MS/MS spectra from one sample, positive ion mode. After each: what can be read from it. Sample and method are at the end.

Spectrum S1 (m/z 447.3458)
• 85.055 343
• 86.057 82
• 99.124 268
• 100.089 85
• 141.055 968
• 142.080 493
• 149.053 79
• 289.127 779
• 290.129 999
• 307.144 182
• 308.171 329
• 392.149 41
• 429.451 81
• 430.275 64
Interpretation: Tentative composition C28H47O4+. Some main peaks are unassigned, so the spectrum may be mixed. RT = 25.6 min

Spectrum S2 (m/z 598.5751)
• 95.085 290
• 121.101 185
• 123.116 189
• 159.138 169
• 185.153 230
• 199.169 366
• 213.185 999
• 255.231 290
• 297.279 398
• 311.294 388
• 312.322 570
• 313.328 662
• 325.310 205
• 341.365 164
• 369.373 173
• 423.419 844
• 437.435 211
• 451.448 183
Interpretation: Likely formula C37H72O4 ([M+NH4]+, ion C37H76NO4+). RT = 25.6 min.
Peaks:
  m/z 95.085 C7H11+
  m/z 121.101 C9H13+
  m/z 123.116 C9H15+
  m/z 159.138 C9H19O2+
  m/z 185.153 C11H21O2+
  m/z 199.169 C12H23O2+
  m/z 213.185 C13H25O2+
  m/z 255.231 C16H31O2+
  m/z 297.279 C19H37O2+
  m/z 311.294 C20H39O2+
  m/z 325.310 C21H41O2+
  m/z 369.373 C24H49O2+
  m/z 423.419 C28H55O2+
  m/z 437.435 C29H57O2+
Structure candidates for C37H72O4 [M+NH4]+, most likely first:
  7-tetracosanoyloxytridecanoic acid, CCCCCCCCCCCCCCCCCCCCCCCC(=O)OC(CCCCCC)CCCCCC(=O)O, p=0.11
  CCCCCCCCCCCCCCCCCCCC(CCCCCCCC(=O)O)OC(=O)CCCCCCCC (in silico), p=0.04
  other, p=0.85

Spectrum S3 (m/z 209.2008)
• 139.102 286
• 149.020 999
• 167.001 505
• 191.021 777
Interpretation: Ion formula C13H25N2+; adduct and structure open. A better scan would help confirm this. Some main peaks are unassigned, so the spectrum may be mixed. RT = 25.7 min

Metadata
Source: Homo sapiens
Run details: method: LC-MS positive mode, Orbitrap Velos, CSH column; extract: modified Folch chloroform/methanol; material: plasma
Data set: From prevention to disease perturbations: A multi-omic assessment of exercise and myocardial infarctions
